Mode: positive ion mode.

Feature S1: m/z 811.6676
184.076 <999> C12H10NO+, 627.620 <25>, 751.595 <226>, 752.592 <113> C44H83NO6P+ (loss of C3H9N), 793.730 <212>
Interpretation: Tentatively the lipid SM 42:3;O2 (C47H91N2O6P, [M+H]+). This scan alone may not settle the call. Confidence 0.63. Retention time: 1327 s.

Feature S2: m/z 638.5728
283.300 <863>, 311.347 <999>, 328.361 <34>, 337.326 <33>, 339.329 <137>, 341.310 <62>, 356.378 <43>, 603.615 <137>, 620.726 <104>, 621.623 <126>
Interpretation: Tentative composition C39H76NO5+. This scan alone may not settle the call. Retention time: 1410 s.

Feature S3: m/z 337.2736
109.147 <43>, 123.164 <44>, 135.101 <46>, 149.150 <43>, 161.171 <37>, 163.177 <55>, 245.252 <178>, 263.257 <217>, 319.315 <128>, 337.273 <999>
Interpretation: Tentative composition C21H37O3+. This scan alone may not settle the call. Retention time: 1352 s.

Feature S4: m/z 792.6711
252.270 <133> C17H34N+, 264.269 <999> C18H34N+, 265.273 <111>, 282.280 <134> C18H36NO+, 612.611 <21>, 614.626 <40>, 630.621 <21>
Interpretation: Probably HexCer 42:2;O2, C48H91NO8, as [M+H-H2O]+. Confidence 0.81. Retention time: 1407 s.

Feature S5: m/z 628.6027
262.275 <403>, 264.283 <197>, 280.266 <35>, 355.273 <49>, 383.305 <55>, 411.369 <62>, 467.409 <54>, 598.600 <127>, 610.594 <999> C42H76NO+ (loss of H2O), 628.602 <220> C42H78NO2+ (precursor)
Interpretation: Likely formula C42H79NO3 ([M+H-H2O]+, ion C42H78NO2+). This scan alone may not settle the call. Confidence 0.92. Retention time: 1419 s.

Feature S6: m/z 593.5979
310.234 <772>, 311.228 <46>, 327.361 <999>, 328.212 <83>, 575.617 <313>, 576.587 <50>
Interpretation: Ion formula C38H77N2O2+; adduct and structure open. This scan alone may not settle the call. Some main peaks are unassigned, so the spectrum may be mixed. Retention time: 1434 s.

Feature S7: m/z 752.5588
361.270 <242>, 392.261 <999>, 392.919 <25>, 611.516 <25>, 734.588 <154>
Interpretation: Tentative composition C43H79NO7P+. Likely class: Glycerophospholipids. Confidence 0.81. Retention time: 1310 s.

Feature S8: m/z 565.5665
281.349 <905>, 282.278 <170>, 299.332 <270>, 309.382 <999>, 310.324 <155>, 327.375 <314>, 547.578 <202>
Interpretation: Ion formula C36H73N2O2+; adduct and structure open. This scan alone may not settle the call. Some main peaks are unassigned, so the spectrum may be mixed. Retention time: 1369 s.

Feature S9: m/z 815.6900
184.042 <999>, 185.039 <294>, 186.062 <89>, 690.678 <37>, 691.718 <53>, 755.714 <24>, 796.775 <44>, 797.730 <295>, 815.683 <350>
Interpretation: Tentative composition C47H94N2O6P+. What was isolated is the M+2 isotope of that ion. Retention time: 1380 s.

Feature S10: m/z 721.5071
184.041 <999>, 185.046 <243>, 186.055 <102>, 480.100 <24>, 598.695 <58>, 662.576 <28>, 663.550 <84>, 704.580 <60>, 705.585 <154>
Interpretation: Tentative composition C38H73O12+. This scan alone may not settle the call. Retention time: 1276 s.

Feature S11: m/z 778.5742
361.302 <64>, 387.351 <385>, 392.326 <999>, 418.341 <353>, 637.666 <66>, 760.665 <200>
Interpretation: Tentative composition C45H81NO7P+. This scan alone may not settle the call. Retention time: 1315 s.

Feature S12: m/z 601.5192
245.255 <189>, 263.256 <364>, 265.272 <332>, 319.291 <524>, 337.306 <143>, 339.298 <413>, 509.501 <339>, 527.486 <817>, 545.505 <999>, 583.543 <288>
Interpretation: Tentative composition C39H69O4+. This scan alone may not settle the call. Retention time: 1348 s.

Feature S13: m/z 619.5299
95.085 <220> C7H11+, 97.101 <120> C7H13+, 109.101 <185> C8H13+, 121.101 <129> C9H13+, 123.117 <119> C9H15+, 135.117 <132> C10H15+, 527.483 <635> C36H63O2+ (loss of C3H8O3), 545.494 <607> C36H65O3+ (loss of C3H6O2), 601.520 <454> C39H69O4+ (loss of H2O), 619.530 <999> C39H71O5+ (precursor)
Interpretation: Likely formula C39H70O5 ([M+H]+, ion C39H71O5+). Confidence 0.85. Retention time: 1352 s.

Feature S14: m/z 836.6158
184.028 <880> C8H9O3P+•, 652.590 <127> C40H78NO5+, 653.606 <84> C41H81O5+, 775.794 <119>, 776.620 <999>, 777.601 <678> C46H84NO6P+•, 836.619 <44> C48H87NO8P+ (precursor)
Interpretation: Tentative composition C48H87NO8P+. Confidence 0.59. Retention time: 1285 s.

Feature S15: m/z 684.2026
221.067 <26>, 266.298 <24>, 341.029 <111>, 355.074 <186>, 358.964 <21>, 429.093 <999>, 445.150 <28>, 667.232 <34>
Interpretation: Reads as siloxane background ion. This scan alone may not settle the call. Confidence 0.93. Retention time: 1305 s.

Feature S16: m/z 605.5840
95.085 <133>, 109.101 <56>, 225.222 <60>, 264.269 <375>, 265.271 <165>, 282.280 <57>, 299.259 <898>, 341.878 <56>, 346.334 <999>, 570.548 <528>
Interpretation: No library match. Formula: undetermined. Losses from the precursor: H2O + NH3 to 570.548. Fragments with one fitting formula: 109.101 C8H13+, 95.085 C7H11+. Retention time: 1361 s.

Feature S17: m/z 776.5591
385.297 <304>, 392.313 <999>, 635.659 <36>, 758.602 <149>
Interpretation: Ion formula C45H79NO7P+; adduct and structure open. This scan alone may not settle the call. Retention time: 1296 s.

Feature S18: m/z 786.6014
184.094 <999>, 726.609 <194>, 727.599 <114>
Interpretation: Tentative composition C44H85NO8P+. This scan alone may not settle the call. Retention time: 1292 s.

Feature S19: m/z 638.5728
283.264 <998> C18H35O2+, 311.295 <999> C20H39O2+
Interpretation: Likely formula C39H72O5 ([M+NH4]+, ion C39H76NO5+). Likely class: Glycerolipids. This scan alone may not settle the call. Confidence 0.85. Retention time: 1409 s.

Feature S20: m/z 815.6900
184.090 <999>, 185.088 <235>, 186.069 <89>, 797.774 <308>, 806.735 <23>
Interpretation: Tentative composition C47H94N2O6P+. What was isolated is the M+2 isotope of that ion. Retention time: 1398 s.

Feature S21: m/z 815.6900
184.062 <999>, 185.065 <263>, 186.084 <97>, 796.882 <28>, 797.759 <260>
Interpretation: Tentative composition C47H94N2O6P+. What was isolated is the M+2 isotope of that ion. Retention time: 1389 s.

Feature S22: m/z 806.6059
361.284 <154>, 387.290 <83> C25H39O3+, 392.291 <73> C20H43NO4P+, 415.332 <26>, 420.356 <249>, 446.341 <999> C24H49NO4P+, 665.665 <121>, 762.640 <23>, 788.662 <193>
Interpretation: Ion formula C47H85NO7P+; adduct and structure open. Likely class: Glycerophospholipids. This scan alone may not settle the call. Confidence 0.95. Retention time: 1383 s.

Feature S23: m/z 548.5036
95.085 <92> C7H11+, 107.049 <999> C7H7O+, 149.060 <579> C9H9O2+, 163.112 <147> C11H15O+, 167.071 <68> C9H11O3+, 264.271 <87>, 308.294 <60> C20H38NO+, 417.325 <62>, 417.813 <55>, 530.535 <109>
Interpretation: [M+NH4]+ of C35H62O3; probably Irganox 1076, CCCCCCCCCCCCCCCCCCOC(=O)CCc1cc(C(C)(C)C)c(O)c(C(C)(C)C)c1 or a near isomer. Likely class: Fatty Acyls. Confidence 0.77. Retention time: 1405 s.
Possible structures for C35H62O3 [M+NH4]+ (probability): Irganox 1076, CCCCCCCCCCCCCCCCCCOC(=O)CCc1cc(C(C)(C)C)c(O)c(C(C)(C)C)c1 0.77 | not listed 0.23

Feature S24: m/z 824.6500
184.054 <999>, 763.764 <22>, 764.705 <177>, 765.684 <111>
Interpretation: Tentative composition C48H91NO7P+. This scan alone may not settle the call. Some main peaks are unassigned, so the spectrum may be mixed. Retention time: 1375 s.

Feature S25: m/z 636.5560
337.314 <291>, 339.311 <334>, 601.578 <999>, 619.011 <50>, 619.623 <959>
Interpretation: Tentative composition C39H74NO5+. This scan alone may not settle the call. Some main peaks are unassigned, so the spectrum may be mixed. Retention time: 1347 s.

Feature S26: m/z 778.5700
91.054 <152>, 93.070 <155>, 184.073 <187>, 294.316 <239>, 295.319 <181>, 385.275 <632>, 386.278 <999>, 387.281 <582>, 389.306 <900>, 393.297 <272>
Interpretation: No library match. Formula: undetermined. Fragments with one fitting formula: 93.070 C7H9+, 91.054 C7H7+. Often a marker: 91.054 (benzyl or tropylium); isomers are possible. Retention time: 1292 s.

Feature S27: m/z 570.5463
95.085 <413> C7H11+, 109.101 <269> C8H13+, 121.101 <197> C9H13+, 123.117 <134> C9H15+, 135.117 <214> C10H15+, 149.133 <107> C11H17+, 225.222 <196> C15H29O+, 254.287 <119>, 272.297 <213>, 570.549 <999> C35H72NO4+ (precursor)
Interpretation: Tentative composition C35H72NO4+. This scan alone may not settle the call. Confidence 0.77. Retention time: 1360 s.

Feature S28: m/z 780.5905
294.337 <22>, 389.379 <359> C27H49O+, 392.273 <999>, 392.922 <28>, 639.570 <40>, 762.627 <151>
Interpretation: Ion formula C45H83NO7P+; adduct and structure open. Likely class: Glycerophospholipids. This scan alone may not settle the call. Confidence 0.92. Retention time: 1364 s.

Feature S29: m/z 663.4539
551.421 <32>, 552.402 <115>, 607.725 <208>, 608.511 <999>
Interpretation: Ion formula C42H64O4P+; adduct and structure open. This scan alone may not settle the call. Some main peaks are unassigned, so the spectrum may be mixed. Retention time: 1275 s.

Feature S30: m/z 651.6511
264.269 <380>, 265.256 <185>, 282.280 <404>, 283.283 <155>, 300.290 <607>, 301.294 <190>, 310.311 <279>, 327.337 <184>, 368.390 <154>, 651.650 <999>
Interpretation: Reads as inorganic or metal-containing ion. This scan alone may not settle the call. Confidence 0.78. Retention time: 1436 s.

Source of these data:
Mass spectrometer: LTQ Velos ETD
Study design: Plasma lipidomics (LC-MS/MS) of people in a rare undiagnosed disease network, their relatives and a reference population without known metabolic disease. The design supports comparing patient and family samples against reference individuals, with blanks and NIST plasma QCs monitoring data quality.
Method: LC-MS/MS lipidomics positive mode
Run type: pooled QC
Data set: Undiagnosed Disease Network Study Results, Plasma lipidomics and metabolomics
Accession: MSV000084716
